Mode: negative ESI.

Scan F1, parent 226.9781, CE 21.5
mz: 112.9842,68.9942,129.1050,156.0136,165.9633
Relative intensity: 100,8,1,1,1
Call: Reads as inorganic or metal-containing ion. Retention 19.4 min.

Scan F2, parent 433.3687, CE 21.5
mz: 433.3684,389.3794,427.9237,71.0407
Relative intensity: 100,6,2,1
assignment: C28H49O3- (precursor),C27H49O- loss of CO2,-,-
Call: C28H49O3-; most likely C28H50O3 as [M-H]-. No structure assigned. Retention 19.4 min.

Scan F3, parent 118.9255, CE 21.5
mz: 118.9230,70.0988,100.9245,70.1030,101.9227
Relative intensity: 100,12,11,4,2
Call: Reads as inorganic or metal-containing ion. A better scan would help confirm this. The spectrum may be mixed. Retention 19.4 min.

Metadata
Organism or sample type: Solanum lycopersicum
Mass spectrometer: Thermo Q Exactive Plus Orbitrap
Method: C30 reversed phase, negative mode
Extract: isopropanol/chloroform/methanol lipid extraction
Treatment: hypoxia (48 h waterlogging)
Strain: Moneymaker
Material: roots
Project: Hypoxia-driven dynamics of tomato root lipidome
